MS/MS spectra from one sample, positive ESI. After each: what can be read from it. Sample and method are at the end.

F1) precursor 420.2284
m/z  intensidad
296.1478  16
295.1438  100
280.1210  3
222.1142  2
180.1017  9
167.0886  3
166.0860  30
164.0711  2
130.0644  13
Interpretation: Ion formula probably C25H30N3O3+. Estimated probability 0.61. RT 5.1 min.
Peak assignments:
- 130.0644 C9H8N+
- 166.0860 C9H12NO2+
- 180.1017 C10H14NO2+
- 295.1438 C18H19N2O2+

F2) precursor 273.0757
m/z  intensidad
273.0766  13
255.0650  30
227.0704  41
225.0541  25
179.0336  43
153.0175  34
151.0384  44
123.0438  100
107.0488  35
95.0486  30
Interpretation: Tentatively BIDD:ER0071, O=C1c2c(O)cc(O)cc2OCC1c1ccc(O)cc1 (C15H12O5, [M+H]+). Likely class: Isoflavonoids. Estimated probability 0.51. RT 4.3 min.
Peak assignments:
- 95.0486 C6H7O+
- 107.0488 C7H7O+
- 123.0438 C7H7O2+
- 151.0384 C8H7O3+
- 153.0175 C7H5O4+
- 179.0336 C9H7O4+
- 225.0541 C14H9O3+
- 227.0704 C14H11O3+
- 255.0650 C15H11O4+
- 273.0766 precursor
Candidates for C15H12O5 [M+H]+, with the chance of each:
- BIDD:ER0071, O=C1c2c(O)cc(O)cc2OCC1c1ccc(O)cc1 0.51
- 6-Hydroxydihydrodaidzein, O=C1c2cc(O)c(O)cc2OCC1c1ccc(O)cc1 0.18
- 8-Hydroxydihydrodaidzein, O=C1c2ccc(O)c(O)c2OCC1c1ccc(O)cc1 0.05
- 7,8-dihydroxy-3-(4-hydroxyphenyl)-3,4-dihydrochromen-2-one, O=C1Oc2c(ccc(O)c2O)CC1c1ccc(O)cc1 0.04
- not listed 0.22

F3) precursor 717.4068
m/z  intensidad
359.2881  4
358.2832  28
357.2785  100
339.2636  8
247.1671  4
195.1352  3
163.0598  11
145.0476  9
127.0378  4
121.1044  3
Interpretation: Ion formula probably C36H61O14+. Another ion of the same compound would help confirm this. Estimated probability 0.61. RT 5.2 min.
Peak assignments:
- 163.0598 C6H11O5+
- 247.1671 C16H23O2+
- 357.2785 C24H37O2+

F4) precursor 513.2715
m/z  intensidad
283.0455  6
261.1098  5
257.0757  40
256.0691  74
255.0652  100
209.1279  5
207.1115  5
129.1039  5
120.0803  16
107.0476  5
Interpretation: Ion C26H42NO7S+, likely [M+H]+ of C26H41NO7S; structure open. Likely class: Steroids and steroid derivatives. The selected precursor is its M+1 isotope peak. Estimated probability 0.71. RT 4.0 min.

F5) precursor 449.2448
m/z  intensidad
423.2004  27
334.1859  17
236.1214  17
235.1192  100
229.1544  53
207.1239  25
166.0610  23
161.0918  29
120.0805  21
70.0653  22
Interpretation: Likely magnesium adduct ion: MgC17H37N4O8+. Estimated probability 0.81. RT 3.6 min.

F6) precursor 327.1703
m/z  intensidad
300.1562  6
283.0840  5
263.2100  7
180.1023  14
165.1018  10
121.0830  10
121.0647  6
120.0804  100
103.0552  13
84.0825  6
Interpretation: By mass alone: 121.0647 C8H9O+, 120.0804 C8H10N+. RT 3.9 min.

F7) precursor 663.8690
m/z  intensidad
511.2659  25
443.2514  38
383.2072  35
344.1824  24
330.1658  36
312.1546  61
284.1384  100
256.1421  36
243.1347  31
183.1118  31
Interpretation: Unassigned. RT 4.5 min.

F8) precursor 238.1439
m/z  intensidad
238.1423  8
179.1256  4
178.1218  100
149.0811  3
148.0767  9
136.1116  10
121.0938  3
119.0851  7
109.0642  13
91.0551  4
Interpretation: Ion C13H20NO3+, likely [M+H]+ of C13H19NO3; structure open. Estimated probability 0.86. RT 5.1 min.
Peak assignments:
- 109.0642 C7H9O+
- 119.0851 C9H11+
- 136.1116 C9H14N+
- 178.1218 C11H16NO+
- 238.1423 precursor

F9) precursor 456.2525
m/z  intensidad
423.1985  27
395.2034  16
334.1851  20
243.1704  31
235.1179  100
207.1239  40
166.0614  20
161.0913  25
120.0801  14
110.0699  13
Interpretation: By mass alone: 161.0913 C6H13N2O3+, 120.0801 C8H10N+. RT 3.9 min.

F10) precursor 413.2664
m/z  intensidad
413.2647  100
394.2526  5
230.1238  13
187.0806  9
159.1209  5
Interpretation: Composition C24H38NaO4+; not identified further. This scan alone may not settle the call. RT 4.8 min.

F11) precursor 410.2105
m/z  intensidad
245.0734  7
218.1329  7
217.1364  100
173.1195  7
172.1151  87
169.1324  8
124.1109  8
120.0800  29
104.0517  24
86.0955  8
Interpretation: Ion C20H32N3O4S+, likely [M+H]+ of C20H31N3O4S; structure open. Likely class: Polypeptides. Estimated probability 0.97. RT 3.7 min.
Peak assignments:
- 86.0955 C5H12N+
- 104.0517 C4H10NS+
- 120.0800 C8H10N+
- 124.1109 C8H14N+
- 169.1324 C9H17N2O+
- 172.1151 C9H18NS+
- 217.1364 C10H21N2OS+
Candidates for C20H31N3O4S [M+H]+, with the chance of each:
- Met-Leu-Phe acetate salt, CSCCC(N)C(=O)NC(CC(C)C)C(=O)NC(Cc1ccccc1)C(=O)O 0.30
- Met-Ile-Phe, CCC(C)C(NC(=O)C(N)CCSC)C(=O)NC(Cc1ccccc1)C(=O)O 0.10
- not listed 0.60

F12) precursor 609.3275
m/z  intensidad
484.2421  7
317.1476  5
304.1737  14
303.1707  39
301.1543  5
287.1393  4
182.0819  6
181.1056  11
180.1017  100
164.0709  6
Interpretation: Ion C33H45N4O7+, likely [M+H]+ of C33H44N4O7; structure open. Likely class: Tetrapyrroles and derivatives. Estimated probability 0.86. RT 4.5 min.
Peak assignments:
- 164.0709 C9H10NO2+
- 180.1017 C10H14NO2+
- 287.1393 C16H19N2O3+
- 301.1543 C17H21N2O3+
- 303.1707 C17H23N2O3+
- 317.1476 C17H21N2O4+
- 484.2421 C26H34N3O6+
Candidates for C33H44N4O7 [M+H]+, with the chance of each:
- CCC1=C(C)C(Cc2[nH]c(Cc3[nH]c(CC4NC(=O)C(C)=C4CCO)c(C)c3CCC(=O)O)c(CCC(=O)O)c2C)NC1=O 0.30
- CC=C1C(=O)NC(Cc2[nH]c(Cc3[nH]c(=CC4NC(=O)C(C)C4CC)c(=CO)c3CCC(=O)O)c(CCC(=O)O)c2C)C1C 0.04
- CCC1C(=O)NC(Cc2[nH]c(Cc3[nH]c(C=C4NC(=O)C(C)C4CC)c(C)c3CCC(=O)O)c(CCC(=O)O)c2C)C1=CO 0.04
- not listed 0.62

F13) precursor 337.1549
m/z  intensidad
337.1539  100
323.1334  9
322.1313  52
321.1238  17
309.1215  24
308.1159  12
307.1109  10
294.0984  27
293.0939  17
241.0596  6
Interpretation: Ion C20H21N2O3+, likely [M+H]+ of C20H20N2O3; structure open. Estimated probability 0.78. RT 4.3 min.
Peak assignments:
- 241.0596 C13H9N2O3+
- 294.0984 C17H14N2O3+•
- 308.1159 C18H16N2O3+•
- 309.1215 C18H17N2O3+
- 321.1238 C19H17N2O3+
- 322.1313 C19H18N2O3+•
- 337.1539 precursor

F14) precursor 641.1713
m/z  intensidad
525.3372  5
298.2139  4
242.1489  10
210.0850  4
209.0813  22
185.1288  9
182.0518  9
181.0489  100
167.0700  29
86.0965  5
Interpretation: Ion C28H33O17+, likely [M+H]+ of C28H32O17; structure open. Another ion of the same compound would help confirm this. Estimated probability 0.88. RT 3.7 min.
Peak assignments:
- 167.0700 C9H11O3+
- 181.0489 C9H9O4+
- 209.0813 C11H13O4+

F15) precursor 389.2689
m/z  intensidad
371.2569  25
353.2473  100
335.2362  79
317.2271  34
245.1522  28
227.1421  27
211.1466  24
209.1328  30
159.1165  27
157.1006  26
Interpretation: [M+H-H2O]+ of C24H38O5, probably 7-Ketodeoxycholic acid, CC(CCC(=O)O)C1CCC2C3C(=O)CC4CC(O)CCC4(C)C3CC(O)C12C. Likely class: Steroids and steroid derivatives. Estimated probability 0.74. RT 5.0 min.
Peak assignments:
- 157.1006 C12H13+
- 159.1165 C12H15+
- 209.1328 C16H17+
- 211.1466 C16H19+
- 227.1421 C16H19O+
- 245.1522 C16H21O2+
- 317.2271 C24H29+
- 335.2362 C24H31O+
- 353.2473 C24H33O2+
- 371.2569 C24H35O3+
Candidates, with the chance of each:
- 7-Ketodeoxycholic acid, CC(CCC(=O)O)C1CCC2C3C(=O)CC4CC(O)CCC4(C)C3CC(O)C12C as [M+H-H2O]+ 0.74
- 9(11),(5beta)-Cholenic acid-3alpha-ol-12-one, CC(CCC(=O)O)C1CCC2C3CCC4CC(O)CCC4(C)C3=CC(=O)C12C as [M+H]+ 0.04
- not listed 0.22

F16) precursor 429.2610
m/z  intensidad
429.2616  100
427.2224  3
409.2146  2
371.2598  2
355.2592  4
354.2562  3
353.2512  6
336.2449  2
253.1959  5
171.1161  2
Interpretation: Composition C24H38NaO5+; not identified further. RT 5.0 min.

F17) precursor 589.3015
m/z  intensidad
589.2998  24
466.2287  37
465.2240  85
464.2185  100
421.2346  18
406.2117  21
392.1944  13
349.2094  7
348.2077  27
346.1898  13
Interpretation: Ion C33H41N4O6+, likely [M+H]+ of C33H40N4O6; structure open. Likely class: Tetrapyrroles and derivatives. Estimated probability 0.87. RT 4.7 min.
Peak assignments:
- 346.1898 C22H24N3O+
- 392.1944 C23H26N3O3+
- 406.2117 C24H28N3O3+
- 465.2240 C28H33O6+
- 589.2998 precursor
Candidates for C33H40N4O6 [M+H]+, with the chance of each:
- CC=C1C(=CC2=NC(=Cc3[nH]c(CC4NC(=O)C(CC)=C4C)c(C)c3CCC(=O)O)C(CCC(=O)O)=C2C)NC(=O)C1C (in silico) 0.13
- not listed 0.87

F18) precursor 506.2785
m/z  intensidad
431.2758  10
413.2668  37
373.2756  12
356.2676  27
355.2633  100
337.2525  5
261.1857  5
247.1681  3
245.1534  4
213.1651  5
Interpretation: Ion formula probably C24H44NO8S+. Another ion of the same compound would help confirm this. RT 4.8 min.

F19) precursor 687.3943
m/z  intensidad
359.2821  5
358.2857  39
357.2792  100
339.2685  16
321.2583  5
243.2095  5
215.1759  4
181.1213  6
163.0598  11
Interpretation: Ion formula probably C35H59O13+. Likely class: Steroids and steroid derivatives. Estimated probability 0.79. RT 5.2 min.
Peak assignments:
- 163.0598 C6H11O5+
- 181.1213 C11H17O2+
- 243.2095 C18H27+
- 321.2583 C24H33+
- 339.2685 C24H35O+
- 357.2792 C24H37O2+
- 358.2857 C24H38O2+•

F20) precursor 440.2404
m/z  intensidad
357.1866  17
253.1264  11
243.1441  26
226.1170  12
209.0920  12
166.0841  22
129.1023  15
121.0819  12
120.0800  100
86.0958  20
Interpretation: By mass alone: 129.1023 C6H13N2O+, 120.0800 C8H10N+, 86.0958 C5H12N+. RT 3.8 min.

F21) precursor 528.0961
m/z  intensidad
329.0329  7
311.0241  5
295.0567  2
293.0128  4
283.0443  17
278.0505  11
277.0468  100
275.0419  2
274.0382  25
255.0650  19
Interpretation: Candidate ion formulas, none certain: C19H23NNaO15+ (score 0.19, explains 100%). RT 4.0 min.

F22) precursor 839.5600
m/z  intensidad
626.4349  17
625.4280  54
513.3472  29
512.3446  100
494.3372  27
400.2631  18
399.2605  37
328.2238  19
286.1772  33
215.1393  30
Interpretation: Ion formula probably C48H80NaO10+. This scan alone may not settle the call. Estimated probability 0.58. RT 4.4 min.
Peak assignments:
- 215.1393 C13H20NaO+
- 512.3446 C30H49NaO5+•
Candidates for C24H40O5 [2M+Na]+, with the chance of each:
- cholic acid, CC(CCC(=O)O)C1CCC2C3C(O)CC4CC(O)CCC4(C)C3CC(O)C12C 0.11
- 3a,4b,12a-Trihydroxy-5b-cholanoic acid, CC(CCC(=O)O)C1CCC2C3CCC4C(O)C(O)CCC4(C)C3CC(O)C12C 0.03
- not listed 0.86

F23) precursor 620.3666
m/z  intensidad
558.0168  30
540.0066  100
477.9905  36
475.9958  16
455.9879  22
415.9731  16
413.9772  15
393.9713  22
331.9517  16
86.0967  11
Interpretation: Ion C31H50N5O8+, likely [M+H]+ of C31H49N5O8; structure open. Much of the strong signal is not assigned to this ion. RT 4.3 min.

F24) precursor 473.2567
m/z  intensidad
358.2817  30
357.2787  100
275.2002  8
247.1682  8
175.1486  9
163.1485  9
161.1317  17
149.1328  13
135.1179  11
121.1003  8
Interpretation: Composition C24H41O7S+; not identified further. RT 5.3 min.

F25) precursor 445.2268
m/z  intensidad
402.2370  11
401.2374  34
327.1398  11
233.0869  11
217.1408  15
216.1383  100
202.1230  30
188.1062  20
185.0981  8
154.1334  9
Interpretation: Losses from the precursor: CO2 to 401.2374. Candidate ion formulas, none certain: C23H33N4O3S+ (score 0.16, explains 92%). RT 4.1 min.

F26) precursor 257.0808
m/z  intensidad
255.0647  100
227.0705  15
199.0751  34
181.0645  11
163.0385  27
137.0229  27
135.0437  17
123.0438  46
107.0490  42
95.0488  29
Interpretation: [M+H]+ of C15H12O4, probably Dihydrodaidzein, O=C1c2ccc(O)cc2OCC1c1ccc(O)cc1. Likely class: Isoflavonoids. Estimated probability 0.78. RT 4.0 min.
Peak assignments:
- 95.0488 C6H7O+ (*c1ccc(O)cc1)
- 107.0490 C7H7O+
- 123.0438 C7H7O2+
- 135.0437 C8H7O2+
- 137.0229 C7H5O3+
- 163.0385 C9H7O3+ (*C1COc2cc(O)ccc2C1=O)
- 181.0645 C13H9O+
- 199.0751 C13H11O2+
- 227.0705 C14H11O3+
Candidates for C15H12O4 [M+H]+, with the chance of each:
- Dihydrodaidzein, O=C1c2ccc(O)cc2OCC1c1ccc(O)cc1 0.78
- isoliquiritigenin, O=C(C=Cc1ccc(O)cc1)c1ccc(O)cc1O 0.04
- 5-hydroxy-3-(4-hydroxyphenyl)-2,3-dihydrochromen-4-one, O=C1c2c(O)cccc2OCC1c1ccc(O)cc1 0.03
- not listed 0.15

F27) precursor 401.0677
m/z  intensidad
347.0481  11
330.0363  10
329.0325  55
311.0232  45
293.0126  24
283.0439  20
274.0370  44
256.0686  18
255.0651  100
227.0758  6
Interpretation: Reads as siloxane background ion. This scan alone may not settle the call. Estimated probability 0.92. RT 4.0 min.

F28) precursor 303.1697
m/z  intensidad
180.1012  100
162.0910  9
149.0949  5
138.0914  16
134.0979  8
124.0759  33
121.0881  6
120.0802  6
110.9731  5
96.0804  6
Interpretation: Ion formula probably C17H23N2O3+. Estimated probability 0.53. RT 4.6 min.
Peak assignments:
- 96.0804 C6H10N+
- 120.0802 C8H10N+
- 124.0759 C7H10NO+
- 138.0914 C8H12NO+
- 149.0949 C10H13O+
- 162.0910 C10H12NO+
- 180.1012 C10H14NO2+

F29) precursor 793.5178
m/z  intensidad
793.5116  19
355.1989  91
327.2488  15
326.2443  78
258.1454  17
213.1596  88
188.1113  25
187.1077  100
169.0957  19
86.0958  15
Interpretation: Ion formula probably C39H69N8O9+. Estimated probability 0.69. RT 3.9 min.
Peak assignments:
- 86.0958 C5H12N+
- 169.0957 C6H11N5O+•
- 187.1077 C8H15N2O3+
- 213.1596 C11H21N2O2+
- 793.5116 precursor

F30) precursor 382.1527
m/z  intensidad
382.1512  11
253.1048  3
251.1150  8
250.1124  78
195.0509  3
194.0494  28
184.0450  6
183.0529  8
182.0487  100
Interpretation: [M+H]+ of C16H23N5O4S, probably CSc1nc(NCC=C(C)C)c2ncn(C3OC(CO)C(O)C3O)c2n1. Likely class: Purine nucleosides. Estimated probability 0.75. RT 4.6 min.
Peak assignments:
- 184.0450 C5H6N5O3+
- 194.0494 C7H8N5S+
- 250.1124 C11H16N5S+ (*n1cnc2c(NCC=C(C)C)nc(SC)nc21)
- 382.1512 precursor
Candidates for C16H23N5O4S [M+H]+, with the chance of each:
- CSc1nc(NCC=C(C)C)c2ncn(C3OC(CO)C(O)C3O)c2n1 0.75
- not listed 0.25

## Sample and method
Organism: Acinonyx jubatus
MS platform: maXis
Study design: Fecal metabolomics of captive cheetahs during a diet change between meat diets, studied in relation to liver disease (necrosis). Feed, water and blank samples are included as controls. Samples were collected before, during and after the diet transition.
Treatment: original diet (Special Beef)
Health: healthy
Method: C18 positive ESI maXis
Material: feces
Study: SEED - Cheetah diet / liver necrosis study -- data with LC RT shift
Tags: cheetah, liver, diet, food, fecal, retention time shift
